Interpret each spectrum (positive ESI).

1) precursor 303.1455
strong (>30%): 110.0716 [C5H8N3+]
medium (5-30%): 86.0970 [C5H12N+] 156.0769 [C6H10N3O2+] 257.1392 [C14H17N4O+] 285.1340 [C15H17N4O2+] 303.1457 [C15H19N4O3+ (precursor)]
weak (<5%): 83.0609 [C4H7N2+] 84.0815 [C5H10N+] 129.1024 [C6H13N2O+] 138.0663
Annotation: Tentatively Histidinyl-Phenylalanine, NC(Cc1cnc[nH]1)C(=O)NC(Cc1ccccc1)C(=O)O or a related isomer (C15H18N4O3, [M+H]+). Class: Carboxylic acids and derivatives. Elutes at 67 s.
Ranked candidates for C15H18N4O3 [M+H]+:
Histidinyl-Phenylalanine, NC(Cc1cnc[nH]1)C(=O)NC(Cc1ccccc1)C(=O)O, p=0.34
Phe-his, NC(Cc1ccccc1)C(=O)NC(Cc1cnc[nH]1)C(=O)O, p=0.05
none of these, p=0.61

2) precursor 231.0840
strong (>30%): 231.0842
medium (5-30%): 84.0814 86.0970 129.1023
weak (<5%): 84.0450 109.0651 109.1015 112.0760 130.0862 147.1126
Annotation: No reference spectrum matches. Formula: undetermined. Small ions: 112.0760 C6H10NO+, 84.0814 C5H10N+, 84.0450 C4H6NO+. Possible markers: 84.0814 (lysine or pipecolate immonium), 84.0450 (glutamate or glutamine fragment). Elutes at 68 s.

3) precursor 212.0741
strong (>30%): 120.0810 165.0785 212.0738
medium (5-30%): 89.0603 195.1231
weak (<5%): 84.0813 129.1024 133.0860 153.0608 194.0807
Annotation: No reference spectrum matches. Tentative formulas, best first: C10H14NO2S+ 0.80. Top candidate: [M+H]+ of C10H13NO2S. Assuming C10H14NO2S+: main product ions: 120.0810 C8H10N+, 84.0813 C5H10N+. Elutes at 68 s.

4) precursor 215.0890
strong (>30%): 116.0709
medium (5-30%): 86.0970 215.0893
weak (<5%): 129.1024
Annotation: Best ion formula, uncertain: C8H16NaO5+. This ion alone may not settle the call. Much of the strong signal is not assigned to this ion. Elutes at 75 s.

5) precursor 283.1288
strong (>30%): 136.0758 [C8H10NO+] 165.0549 [C9H9O3+] 182.0814 [C9H12NO3+] 283.1291 [C13H19N2O5+ (precursor)]
medium (5-30%): 84.0450 [C4H6NO+] 84.0814 [C5H10N+] 120.0810 [C8H10N+] 137.0459 237.1233 [C12H17N2O3+] 265.1183 [C13H17N2O4+]
Annotation: Tentatively Thr-Tyr, CC(O)C(N)C(=O)NC(Cc1ccc(O)cc1)C(=O)O or a related isomer (C13H18N2O5, [M+H]+). Class: Carboxylic acids and derivatives. Elutes at 75 s.
Ranked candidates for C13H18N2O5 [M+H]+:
Thr-Tyr, CC(O)C(N)C(=O)NC(Cc1ccc(O)cc1)C(=O)O, p=0.65
none of these, p=0.35

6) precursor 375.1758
strong (>30%): 375.1760 [C16H27N2O8+ (precursor)]
medium (5-30%): 86.0970 [C5H12N+] 243.1340 [C11H19N2O4+] 287.1238 [C12H19N2O6+] 360.1526 [C15H24N2O8+•]
weak (<5%): 129.1024 [C6H13N2O+] 143.1181 [C7H15N2O+] 173.0925 [C7H13N2O3+] 202.0950 316.1630 [C14H24N2O6+•]
Annotation: Best ion formula, uncertain: C16H27N2O8+. Elutes at 77 s.

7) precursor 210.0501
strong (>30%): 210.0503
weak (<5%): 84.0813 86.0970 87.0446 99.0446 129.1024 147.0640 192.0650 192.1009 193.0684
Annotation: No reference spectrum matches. Formula: undetermined. Small ions: 99.0446 C5H7O2+, 87.0446 C4H7O2+. Elutes at 77 s.

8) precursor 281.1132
strong (>30%): 120.0810 [C8H10N+]
medium (5-30%): 136.0758 [C8H10NO+] 182.0812 [C9H12NO3+] 281.1107 [C13H17N2O5+ (precursor)]
weak (<5%): 84.0814 86.0970 [C5H12N+] 123.0793 263.1026 263.1386
Annotation: [M+H]+ of C13H16N2O5; probably H-phe-asp-oh, NC(Cc1ccccc1)C(=O)NC(CC(=O)O)C(=O)O or a near isomer. Class: Carboxylic acids and derivatives. Elutes at 79 s.
Ranked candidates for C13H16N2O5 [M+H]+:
H-phe-asp-oh, NC(Cc1ccccc1)C(=O)NC(CC(=O)O)C(=O)O, p=0.72
none of these, p=0.28

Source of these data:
Source given for the study: environmental samples
Acquired on: Q Exactive
Sample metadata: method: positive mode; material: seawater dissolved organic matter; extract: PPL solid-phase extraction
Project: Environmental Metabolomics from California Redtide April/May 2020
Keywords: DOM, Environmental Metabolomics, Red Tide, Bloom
